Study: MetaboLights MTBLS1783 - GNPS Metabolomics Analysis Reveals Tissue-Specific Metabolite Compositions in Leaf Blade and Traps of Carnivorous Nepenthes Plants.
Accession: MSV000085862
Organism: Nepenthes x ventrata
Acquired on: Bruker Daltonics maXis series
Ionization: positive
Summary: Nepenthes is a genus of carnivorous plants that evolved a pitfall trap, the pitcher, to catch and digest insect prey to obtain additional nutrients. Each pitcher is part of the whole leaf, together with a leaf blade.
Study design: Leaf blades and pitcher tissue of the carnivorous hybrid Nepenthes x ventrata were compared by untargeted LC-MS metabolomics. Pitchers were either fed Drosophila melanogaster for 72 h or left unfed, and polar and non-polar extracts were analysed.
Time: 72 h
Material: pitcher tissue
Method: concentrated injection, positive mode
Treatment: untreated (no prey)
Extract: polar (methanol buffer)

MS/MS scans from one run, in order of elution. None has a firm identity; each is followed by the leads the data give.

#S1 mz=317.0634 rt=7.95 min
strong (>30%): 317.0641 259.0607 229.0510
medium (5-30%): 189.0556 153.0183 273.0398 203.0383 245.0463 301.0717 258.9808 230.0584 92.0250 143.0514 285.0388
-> Composition C16H13O7+; not identified further. A better scan would help confirm this.

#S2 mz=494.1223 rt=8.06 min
strong (>30%): 365.0794 [C16H17N2O6S+] 347.0718 [C19H13N3O2S+•] 317.0658 [C16H13O7+] 216.0654 303.0481 318.0711 [C14H12N3O6+] 244.0402 [C4H10N3O9+]
medium (5-30%): 245.0251 302.0417 84.0445 [C4H6NO+] 304.0606 [C18H10NO4+] 113.0244 141.0193 494.1221 [C21H24N3O9S+ precursor]
-> Likely formula C21H23N3O9S ([M+H]+, ion C21H24N3O9S+).
Possible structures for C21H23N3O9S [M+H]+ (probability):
CC1=C(SCC(NC(=O)CCC(N)C(=O)O)C(=O)NCC(=O)O)C(=O)c2c(O)cccc2C1=O (0.32)
not listed (0.68)

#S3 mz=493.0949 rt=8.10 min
strong (>30%): 317.0646 [C16H13O7+]
medium (5-30%): 318.0706 365.0778 302.0410 [C15H10O7+•] 216.0659 84.0438 347.0684 244.0450 274.0514 245.0287 [C9H9O8+] 153.0164 155.0825 85.0280 [C4H5O2+] 262.0525
-> Likely COc1cc(-c2oc3cc(O)cc(O)c3c(=O)c2OC2OC(C(=O)O)C(O)C(O)C2O)ccc1O or a close isomer (C22H20O13, [M+H]+). Class: Flavonoids.
Possible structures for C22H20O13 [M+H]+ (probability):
COc1cc(-c2oc3cc(O)cc(O)c3c(=O)c2OC2OC(C(=O)O)C(O)C(O)C2O)ccc1O (0.44)
COc1cc(-c2oc3cc(O)cc(O)c3c(=O)c2OC(=O)C(O)C(O)C(O)C(O)C=O)ccc1O (0.06)
not listed (0.50)

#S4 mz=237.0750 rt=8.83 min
strong (>30%): 177.0551 [C10H9O3+ (loss of C2H4O2)] 163.0388 [C9H7O3+ (loss of C3H6O2)] 137.0227 [C7H5O3+]
medium (5-30%): 107.0483 [C7H7O+] 103.0551 109.0274 [C6H5O2+] 178.0606 205.0514 81.0334 [C5H5O+] 113.0429 93.0352 78.0492 178.0856 89.0399
-> Best ion formula, uncertain: C12H13O5+. A better scan would help confirm this.

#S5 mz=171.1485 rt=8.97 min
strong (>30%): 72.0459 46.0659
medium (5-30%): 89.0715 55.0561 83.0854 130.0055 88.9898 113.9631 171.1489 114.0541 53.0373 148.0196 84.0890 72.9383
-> Composition C9H19N2O+; not identified further. A better scan would help confirm this. Much of the strong signal is not assigned to this ion.

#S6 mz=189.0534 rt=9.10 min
strong (>30%): 161.0591 [C10H9O2+ (loss of CO)] 121.0282 [C7H5O2+ (loss of C4H4O)] 189.0542 [C11H9O3+ precursor] 115.0530 89.0378 [C7H5+]
medium (5-30%): 176.0470 [C10H8O3+•] 133.0638 [C9H9O+ (loss of C2O2)] 65.0387 [C5H5+] 107.0472 145.0679 162.0614 171.0542 173.0560 102.0459
-> Likely formula C11H8O3 ([M+H]+, ion C11H9O3+). A better scan would help confirm this.
Possible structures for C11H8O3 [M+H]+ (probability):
Plumbagin, CC1=CC(=O)c2c(O)cccc2C1=O (0.27)
Isoplumbagin, CC1=CC(=O)c2cccc(O)c2C1=O (0.06)
not listed (0.67)

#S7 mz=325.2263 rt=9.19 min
strong (>30%): 91.0544 [C7H7+] 86.0970 [C5H12N+]
medium (5-30%): 233.1650 [C14H21N2O+ (loss of C7H8)] 325.2263 [C21H29N2O+ precursor] 92.0579 84.0810 [C5H10N+] 234.1695 233.1932 148.1156 87.1092
weak (<5%): 303.0049 112.0778 91.0280 [C5H3N2+] 230.9876
-> Composition C21H29N2O+; not identified further. A better scan would help confirm this.

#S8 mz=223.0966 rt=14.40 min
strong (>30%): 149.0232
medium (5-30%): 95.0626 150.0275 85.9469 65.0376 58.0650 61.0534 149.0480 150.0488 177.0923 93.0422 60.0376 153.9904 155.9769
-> Fragments with one fitting formula: 58.0650 C3H8N+.

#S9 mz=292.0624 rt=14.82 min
strong (>30%): 218.0273 [C11H8NO2S+ (loss of C3H6O2)] 130.0656 [C9H8N+] 146.0596 [C9H8NO+] 185.0466 [C11H7NO2+•] 174.0544 [C10H8NO2+]
medium (5-30%): 115.0536 [C9H7+] 219.0277 187.0625 [C11H9NO2+•] 157.0516 [C10H7NO+•] 128.0512 159.0664 146.0213 292.0590 191.0423
-> Likely formula C14H13NO4S ([M+H]+, ion C14H14NO4S+).
Possible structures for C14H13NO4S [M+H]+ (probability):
COC(=O)CSc1nc2cc3c(cc2cc1C)OCO3 (0.14)
Cc1ccc2occ(C3NC(C(=O)O)CS3)c(=O)c2c1 (0.06)
not listed (0.80)

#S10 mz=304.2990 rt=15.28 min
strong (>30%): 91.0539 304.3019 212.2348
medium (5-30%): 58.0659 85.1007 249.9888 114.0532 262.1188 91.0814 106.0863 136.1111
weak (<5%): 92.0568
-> Fragments with one fitting formula: 91.0539 C7H7+, 85.1007 C6H13+. Commonly read as 91.0539 (benzyl or tropylium), though other structures fit.

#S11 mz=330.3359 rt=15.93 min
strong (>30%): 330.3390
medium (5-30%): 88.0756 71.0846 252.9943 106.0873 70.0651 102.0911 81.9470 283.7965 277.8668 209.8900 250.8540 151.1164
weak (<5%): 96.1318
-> Fragments with one fitting formula: 102.0911 C5H12NO+, 88.0756 C4H10NO+, 70.0651 C4H8N+. Commonly read as 70.0651 (proline immonium), though other structures fit.

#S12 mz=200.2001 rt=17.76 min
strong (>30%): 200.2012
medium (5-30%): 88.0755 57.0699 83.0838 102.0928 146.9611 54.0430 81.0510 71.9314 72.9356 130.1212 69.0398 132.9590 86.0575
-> Likely formula C12H25NO ([M+H]+, ion C12H26NO+).

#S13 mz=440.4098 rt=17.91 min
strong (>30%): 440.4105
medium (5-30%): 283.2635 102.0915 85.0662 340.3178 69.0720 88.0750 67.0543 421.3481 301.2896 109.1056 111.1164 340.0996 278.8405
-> Best ion formula, uncertain: C27H54NO3+. A better scan would help confirm this.

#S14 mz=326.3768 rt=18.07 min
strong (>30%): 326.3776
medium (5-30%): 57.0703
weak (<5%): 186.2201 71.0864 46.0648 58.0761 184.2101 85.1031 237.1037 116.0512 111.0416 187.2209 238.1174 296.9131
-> Best ion formula, uncertain: C22H48N+.

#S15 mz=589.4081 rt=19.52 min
strong (>30%): 177.0545 [C10H9O3+]
medium (5-30%): 589.4116 [C35H57O7+ precursor] 87.0446 [C4H7O2+] 195.1466 322.7389 178.0760 131.0535 132.0292 145.0253 506.7928 113.9412 227.0074 176.9978 124.1185
-> Best ion formula, uncertain: C35H57O7+. A better scan would help confirm this.
Possible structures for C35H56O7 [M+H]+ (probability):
COc1cc(C=CC(=O)OCC2COC(=O)CCCCCCCCCCCCCCCCCCCCCO2)ccc1O (0.29)
not listed (0.71)

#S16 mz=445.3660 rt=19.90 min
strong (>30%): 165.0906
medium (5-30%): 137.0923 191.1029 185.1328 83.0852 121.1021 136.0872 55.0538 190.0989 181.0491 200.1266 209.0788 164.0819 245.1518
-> Likely formula C29H48O3 ([M+H]+, ion C29H49O3+).

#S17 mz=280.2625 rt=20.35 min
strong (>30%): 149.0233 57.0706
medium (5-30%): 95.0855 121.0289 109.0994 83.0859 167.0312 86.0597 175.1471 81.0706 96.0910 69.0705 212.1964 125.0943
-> Likely formula C18H33NO ([M+H]+, ion C18H34NO+). Much of the strong signal is not assigned to this ion.

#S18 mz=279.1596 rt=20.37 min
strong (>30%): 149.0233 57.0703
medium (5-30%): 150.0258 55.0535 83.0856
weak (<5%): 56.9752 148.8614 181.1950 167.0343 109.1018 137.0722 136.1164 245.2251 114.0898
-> Fragments with one fitting formula: 83.0856 C6H11+, 57.0703 C4H9+.

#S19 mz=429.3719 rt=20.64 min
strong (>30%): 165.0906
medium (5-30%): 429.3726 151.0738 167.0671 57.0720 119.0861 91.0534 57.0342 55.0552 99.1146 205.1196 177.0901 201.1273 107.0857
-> Fragments with one fitting formula: 107.0857 C8H11+. Ranked ion formulas (unconfirmed): C29H49O2+ (26% of fragment height).

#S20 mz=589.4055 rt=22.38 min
strong (>30%): 177.0539 [C10H9O3+]
medium (5-30%): 589.4062 [C35H57O7+ precursor] 318.9948 107.0849 [C8H11+] 385.2739 [C25H37O3+] 67.0553 165.0934 178.0547 572.4146 204.1035 262.0784 364.7230
weak (<5%): 177.0968
-> Best ion formula, uncertain: C35H57O7+. A better scan would help confirm this.
Possible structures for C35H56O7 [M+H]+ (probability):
COc1cc(C=CC(=O)OCC2COC(=O)CCCCCCCCCCCCCCCCCCCCCO2)ccc1O (0.25)
not listed (0.75)

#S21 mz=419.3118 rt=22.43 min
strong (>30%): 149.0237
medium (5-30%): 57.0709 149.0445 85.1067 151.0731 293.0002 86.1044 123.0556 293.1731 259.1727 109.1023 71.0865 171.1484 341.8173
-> Best ion formula, uncertain: C24H44NaO4+. A better scan would help confirm this.

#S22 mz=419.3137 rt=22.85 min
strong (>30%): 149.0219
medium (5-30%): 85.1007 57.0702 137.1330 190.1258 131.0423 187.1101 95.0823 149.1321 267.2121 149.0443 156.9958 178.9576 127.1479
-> Likely formula C26H42O4 ([M+H]+, ion C26H43O4+).

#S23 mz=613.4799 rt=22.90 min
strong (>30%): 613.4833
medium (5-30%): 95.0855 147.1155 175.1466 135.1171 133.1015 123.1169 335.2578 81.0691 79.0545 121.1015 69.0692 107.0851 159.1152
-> Composition C39H65O5+; not identified further.

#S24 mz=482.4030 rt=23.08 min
strong (>30%): 283.1743 [C12H27O7+] 45.0332 [C2H5O+] 89.0601
medium (5-30%): 177.1107 133.0858 444.6640 341.6728 195.1216 [C8H19O5+] 284.1762 71.0872 98.1054 239.1563 397.0857 133.0315
-> Likely formula C25H52O7 ([M+NH4]+, ion C25H56NO7+). Class: Organooxygen compounds. A better scan would help confirm this.
Possible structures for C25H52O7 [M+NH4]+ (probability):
CCCCCCCCCCCCCOCCOCCOCCOCCOCCOCCO (0.25)
CCCCCCCCCCCC(C)OCCOCCOCCOCCOCCOCCO (in silico) (0.05)
not listed (0.70)

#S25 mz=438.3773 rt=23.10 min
strong (>30%): 89.0590 239.1486 [C10H23O6+]
medium (5-30%): 154.1222 [C9H16NO+] 133.0863 177.1149 87.0433 [C4H7O2+] 121.1014 [C9H13+] 171.1485 45.0340 [C2H5O+] 123.1144 113.1063 62.9907 69.0721 66.9668
-> Best ion formula, uncertain: C23H52NO6+.

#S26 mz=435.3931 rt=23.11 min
strong (>30%): 171.1499 [C9H19N2O+] 154.1222 [C9H16NO+]
medium (5-30%): 109.1005 [C8H13+] 155.1290 91.0544 [C7H7+] 83.0875 84.9143 126.1301 69.0680 117.0721 95.0850 [C7H11+] 418.3824 86.0500 159.9978
-> Best ion formula, uncertain: C27H51N2O2+.
Possible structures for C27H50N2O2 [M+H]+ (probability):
2-[(3R)-1-[(Z)-octadec-9-enoyl]pyrrolidin-3-yl]pentanamide, CCCCCCCCC=CCCCCCCCC(=O)N1CCC(C(CCC)C(N)=O)C1 (0.11)
not listed (0.89)

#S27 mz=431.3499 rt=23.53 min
strong (>30%): 167.0695 [C9H11O3+] 431.3521 [C28H47O3+ precursor] 151.0748 [C9H11O2+] 137.0596 [C8H9O2+] 57.0688 [C4H9+] 165.0539 [C9H9O3+] 193.0848 [C11H13O3+]
medium (5-30%): 165.0943 189.0886 95.0864 [C7H11+] 111.1142 57.0322 149.0594 [C9H9O2+] 195.0991
-> Composition C28H47O3+; not identified further. A better scan would help confirm this.

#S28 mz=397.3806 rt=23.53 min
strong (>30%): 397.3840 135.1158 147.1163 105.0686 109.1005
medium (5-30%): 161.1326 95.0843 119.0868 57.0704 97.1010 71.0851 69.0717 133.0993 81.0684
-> Best ion formula, uncertain: C29H49+.

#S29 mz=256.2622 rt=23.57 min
strong (>30%): 256.2621 [C16H34NO+ precursor]
medium (5-30%): 57.0697 [C4H9+] 88.0763 [C4H10NO+] 55.0546 [C4H7+] 130.1226 [C7H16NO+] 102.0919 [C5H12NO+]
weak (<5%): 74.0604 [C3H8NO+] 116.1070 [C6H14NO+] 71.0838 56.0549 89.0812 80.8986 86.0931 97.0988
-> Likely formula C16H33NO ([M+H]+, ion C16H34NO+).
Possible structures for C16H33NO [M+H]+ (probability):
Palmitamide, CCCCCCCCCCCCCCCC(N)=O (0.26)
not listed (0.74)
